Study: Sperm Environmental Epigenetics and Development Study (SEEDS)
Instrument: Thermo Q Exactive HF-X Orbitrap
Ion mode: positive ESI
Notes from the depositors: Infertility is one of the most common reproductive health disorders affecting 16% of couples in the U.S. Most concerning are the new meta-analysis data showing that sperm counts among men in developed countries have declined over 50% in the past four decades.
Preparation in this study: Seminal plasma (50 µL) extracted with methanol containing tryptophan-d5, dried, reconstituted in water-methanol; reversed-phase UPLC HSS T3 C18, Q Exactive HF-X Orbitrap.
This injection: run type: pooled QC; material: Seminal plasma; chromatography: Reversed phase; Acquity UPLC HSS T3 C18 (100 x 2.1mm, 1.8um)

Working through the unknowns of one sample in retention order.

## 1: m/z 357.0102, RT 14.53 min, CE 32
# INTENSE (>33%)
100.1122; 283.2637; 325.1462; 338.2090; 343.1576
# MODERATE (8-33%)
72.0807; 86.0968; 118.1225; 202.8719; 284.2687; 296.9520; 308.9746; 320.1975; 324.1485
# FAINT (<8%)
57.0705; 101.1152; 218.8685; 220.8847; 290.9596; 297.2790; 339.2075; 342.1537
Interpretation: Low-mass fragments fit 118.1225 C6H16NO+, 100.1122 C6H14N+, 86.0968 C5H12N+, 72.0807 C4H10N+, 57.0705 C4H9+. Commonly read as 86.0968 (leucine or isoleucine immonium), though other structures fit. Formula: undetermined. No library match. The spectrum may be mixed.

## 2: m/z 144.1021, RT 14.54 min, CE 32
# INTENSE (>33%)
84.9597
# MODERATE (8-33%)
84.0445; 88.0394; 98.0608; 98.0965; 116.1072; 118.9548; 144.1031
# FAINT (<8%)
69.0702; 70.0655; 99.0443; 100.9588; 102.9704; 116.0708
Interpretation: Ion formula C7H14NO2+; adduct and structure open. Possibly formed in the source.

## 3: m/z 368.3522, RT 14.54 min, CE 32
# INTENSE (>33%)
309.2791 [C20H37O2+ loss of C3H9N]; 368.3511 [C23H46NO2+ (precursor)]
# FAINT (<8%)
68.0089; 69.0698 [C5H9+]; 80.9478; 81.0692; 83.0855 [C6H11+]; 95.0852 [C7H11+]; 97.1013 [C7H13+]; 113.9392; 131.0961; 133.1033; 184.0731; 309.3619; 351.2868
Interpretation: Tentatively the lipid FA 18:1 ester of choline (C23H46NO2, [M]+).

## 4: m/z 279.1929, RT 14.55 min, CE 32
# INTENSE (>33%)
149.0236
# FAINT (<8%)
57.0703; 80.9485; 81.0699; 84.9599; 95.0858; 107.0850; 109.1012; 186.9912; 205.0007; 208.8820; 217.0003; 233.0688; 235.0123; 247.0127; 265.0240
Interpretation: Ion formula C15H28NaO3+; adduct and structure open. This ion alone may not settle the call. The spectrum may be mixed.

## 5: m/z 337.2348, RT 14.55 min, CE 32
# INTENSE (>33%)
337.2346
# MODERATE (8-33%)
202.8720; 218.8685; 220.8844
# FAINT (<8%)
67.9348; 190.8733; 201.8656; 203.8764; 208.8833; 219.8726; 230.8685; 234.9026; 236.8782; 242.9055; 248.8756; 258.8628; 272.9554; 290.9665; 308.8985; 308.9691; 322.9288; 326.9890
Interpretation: Ion formula C18H34NaO4+; adduct and structure open. This ion alone may not settle the call. The spectrum may be mixed.

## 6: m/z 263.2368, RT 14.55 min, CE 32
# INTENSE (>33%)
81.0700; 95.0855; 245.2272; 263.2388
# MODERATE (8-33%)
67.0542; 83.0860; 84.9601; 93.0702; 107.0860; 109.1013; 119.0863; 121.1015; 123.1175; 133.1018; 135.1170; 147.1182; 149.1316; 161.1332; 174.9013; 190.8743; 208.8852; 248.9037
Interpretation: Mass differences fit H2O to 245.2272. Formula candidates: C18H31O+, score 0.94. Under C18H31O+: fragments: 245.2272 C18H29+, 161.1332 C12H17+, 149.1316 C11H17+, 135.1170 C10H15+, 133.1018 C10H13+, 123.1175 C9H15+, 121.1015 C9H13+, 119.0863 C9H11+, 109.1013 C8H13+, 107.0860 C8H11+, 95.0855 C7H11+, 93.0702 C7H9+, 83.0860 C6H11+, 81.0700 C6H9+, 67.0542 C5H7+. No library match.

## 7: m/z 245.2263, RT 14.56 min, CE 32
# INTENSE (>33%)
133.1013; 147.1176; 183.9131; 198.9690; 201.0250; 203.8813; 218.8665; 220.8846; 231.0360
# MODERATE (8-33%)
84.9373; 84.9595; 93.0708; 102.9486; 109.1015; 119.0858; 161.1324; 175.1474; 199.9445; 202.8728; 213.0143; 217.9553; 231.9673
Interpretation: Low-mass fragments fit 161.1324 C12H17+, 133.1013 C10H13+, 119.0858 C9H11+, 109.1015 C8H13+. Formula: undetermined. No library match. The spectrum may be mixed.

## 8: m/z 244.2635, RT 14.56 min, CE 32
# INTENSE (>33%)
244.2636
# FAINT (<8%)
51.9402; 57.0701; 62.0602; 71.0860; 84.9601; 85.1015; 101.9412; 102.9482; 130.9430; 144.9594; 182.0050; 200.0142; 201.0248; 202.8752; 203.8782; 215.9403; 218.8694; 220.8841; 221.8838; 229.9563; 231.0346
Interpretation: Ion C15H34NO+, likely [M+H]+ of C15H33NO; structure open. The spectrum may be mixed.

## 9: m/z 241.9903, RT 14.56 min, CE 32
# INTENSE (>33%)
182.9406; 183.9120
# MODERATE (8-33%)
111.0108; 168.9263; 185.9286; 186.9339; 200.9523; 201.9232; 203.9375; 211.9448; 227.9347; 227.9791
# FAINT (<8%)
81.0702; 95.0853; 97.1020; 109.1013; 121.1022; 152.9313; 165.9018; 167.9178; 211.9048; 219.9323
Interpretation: Likely inorganic or metal-containing ion.

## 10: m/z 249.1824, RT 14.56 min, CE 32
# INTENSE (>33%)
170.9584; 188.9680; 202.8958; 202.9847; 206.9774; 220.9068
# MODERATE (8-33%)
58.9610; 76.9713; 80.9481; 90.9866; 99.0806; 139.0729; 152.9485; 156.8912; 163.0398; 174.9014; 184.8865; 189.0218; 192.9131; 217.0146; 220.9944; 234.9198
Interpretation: Likely inorganic or metal-containing ion. The spectrum may be mixed.

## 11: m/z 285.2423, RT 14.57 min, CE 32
# INTENSE (>33%)
84.9596; 85.1013 [C6H13+]; 95.0858 [C7H11+]; 109.1019 [C8H13+]; 113.0963 [C7H13O+]; 217.1959 [C16H25+ loss of CH8O3]; 271.2259
# MODERATE (8-33%)
69.0704 [C5H9+]; 81.0702 [C6H9+]; 83.0858 [C6H11+]; 97.1015 [C7H13+]; 99.0802 [C6H11O+]; 111.1173 [C8H15+]; 121.1008 [C9H13+]; 123.1168 [C9H15+]; 133.1012 [C10H13+]; 137.1328 [C10H17+]; 225.2207 [C15H29O+ loss of C2H4O2]; 235.2054 [C16H27O+ loss of CH6O2]; 238.8715; 253.2192; 256.8828
Interpretation: Ion C17H33O3+, likely [M+H]+ of C17H32O3; structure open.

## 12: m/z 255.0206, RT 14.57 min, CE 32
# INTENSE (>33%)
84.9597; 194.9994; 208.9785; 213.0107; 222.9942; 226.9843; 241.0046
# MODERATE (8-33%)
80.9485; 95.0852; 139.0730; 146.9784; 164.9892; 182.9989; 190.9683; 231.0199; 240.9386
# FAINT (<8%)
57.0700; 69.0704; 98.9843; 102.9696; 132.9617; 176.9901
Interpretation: Probably not a sample metabolite as such: calcium adduct ion, CaC6H15O6S+. The spectrum may be mixed.

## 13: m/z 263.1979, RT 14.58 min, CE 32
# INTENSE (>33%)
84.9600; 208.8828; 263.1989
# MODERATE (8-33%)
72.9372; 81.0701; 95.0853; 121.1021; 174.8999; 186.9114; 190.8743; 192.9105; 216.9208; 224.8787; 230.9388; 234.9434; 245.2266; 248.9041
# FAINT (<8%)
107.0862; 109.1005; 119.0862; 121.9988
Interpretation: Likely inorganic or metal-containing ion. The spectrum may be mixed.

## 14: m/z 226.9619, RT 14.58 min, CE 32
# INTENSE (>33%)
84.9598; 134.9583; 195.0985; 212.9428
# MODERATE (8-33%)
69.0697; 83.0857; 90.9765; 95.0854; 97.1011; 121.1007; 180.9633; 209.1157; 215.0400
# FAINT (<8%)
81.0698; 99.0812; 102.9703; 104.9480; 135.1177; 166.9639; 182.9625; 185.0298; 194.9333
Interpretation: Formula: undetermined. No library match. The spectrum may be mixed.

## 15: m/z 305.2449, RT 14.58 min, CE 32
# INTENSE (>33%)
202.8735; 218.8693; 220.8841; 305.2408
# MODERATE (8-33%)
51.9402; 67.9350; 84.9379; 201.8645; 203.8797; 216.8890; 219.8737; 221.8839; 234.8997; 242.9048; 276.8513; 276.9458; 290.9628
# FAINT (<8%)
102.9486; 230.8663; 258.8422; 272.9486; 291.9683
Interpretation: Ion formula C18H34NaO2+; adduct and structure open. This ion alone may not settle the call. Some main peaks are unassigned, so the spectrum may be mixed. The spectrum may be mixed.

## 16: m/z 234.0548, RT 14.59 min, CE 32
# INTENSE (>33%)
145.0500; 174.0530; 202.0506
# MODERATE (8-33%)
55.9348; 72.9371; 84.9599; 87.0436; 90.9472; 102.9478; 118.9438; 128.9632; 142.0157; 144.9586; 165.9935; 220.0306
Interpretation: Mass differences fit C5H8 to 165.9935. Low-mass fragments fit 145.0500 C6H9O4+, 87.0436 C4H7O2+. Formula: undetermined. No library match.

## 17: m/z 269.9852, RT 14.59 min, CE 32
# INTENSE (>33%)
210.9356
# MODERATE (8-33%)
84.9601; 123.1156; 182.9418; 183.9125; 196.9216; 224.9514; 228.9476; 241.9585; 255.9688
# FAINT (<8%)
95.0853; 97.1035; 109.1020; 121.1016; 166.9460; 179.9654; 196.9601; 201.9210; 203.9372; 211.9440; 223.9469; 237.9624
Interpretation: Likely inorganic or metal-containing ion.

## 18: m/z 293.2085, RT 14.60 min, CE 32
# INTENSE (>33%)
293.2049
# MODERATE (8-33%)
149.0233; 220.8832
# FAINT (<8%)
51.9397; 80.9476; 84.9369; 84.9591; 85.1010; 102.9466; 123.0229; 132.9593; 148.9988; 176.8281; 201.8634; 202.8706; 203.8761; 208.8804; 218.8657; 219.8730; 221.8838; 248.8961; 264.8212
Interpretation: Likely inorganic or metal-containing ion.

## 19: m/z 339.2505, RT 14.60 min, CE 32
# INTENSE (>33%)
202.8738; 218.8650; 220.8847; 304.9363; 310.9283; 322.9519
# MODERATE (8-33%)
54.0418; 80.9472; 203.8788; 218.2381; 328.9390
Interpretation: Ion formula C18H36NaO4+; adduct and structure open. This ion alone may not settle the call. The spectrum may be mixed.

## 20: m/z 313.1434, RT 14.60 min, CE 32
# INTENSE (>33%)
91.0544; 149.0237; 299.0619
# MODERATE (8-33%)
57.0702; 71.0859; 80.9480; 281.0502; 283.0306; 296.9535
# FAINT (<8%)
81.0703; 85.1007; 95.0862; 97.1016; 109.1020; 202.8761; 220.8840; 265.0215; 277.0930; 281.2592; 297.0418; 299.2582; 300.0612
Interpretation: Low-mass fragments fit 97.1016 C7H13+, 95.0862 C7H11+, 91.0544 C7H7+, 81.0703 C6H9+, 71.0859 C5H11+, 57.0702 C4H9+. Commonly read as 91.0544 (benzyl or tropylium), though other structures fit. Formula: undetermined. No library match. The spectrum may be mixed.

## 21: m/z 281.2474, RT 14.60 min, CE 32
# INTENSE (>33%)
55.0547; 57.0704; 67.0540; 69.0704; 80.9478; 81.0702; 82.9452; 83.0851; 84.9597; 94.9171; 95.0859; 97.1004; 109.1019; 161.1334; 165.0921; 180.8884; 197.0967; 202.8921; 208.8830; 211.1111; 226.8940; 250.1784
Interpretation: Ion formula C18H33O2+; adduct and structure open. This scan alone may not settle the call. The spectrum may be mixed.

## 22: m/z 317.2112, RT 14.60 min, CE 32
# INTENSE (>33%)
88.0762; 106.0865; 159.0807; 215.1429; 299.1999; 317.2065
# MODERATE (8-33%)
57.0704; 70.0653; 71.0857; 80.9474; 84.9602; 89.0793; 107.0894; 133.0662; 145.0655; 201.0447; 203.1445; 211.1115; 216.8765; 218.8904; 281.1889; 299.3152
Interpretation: Mass differences fit H2O to 299.1999. Low-mass fragments fit 106.0865 C4H12NO2+, 88.0762 C4H10NO+, 71.0857 C5H11+, 70.0653 C4H8N+, 57.0704 C4H9+. Commonly read as 70.0653 (proline immonium), though other structures fit. Formula: undetermined. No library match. The spectrum may be mixed.
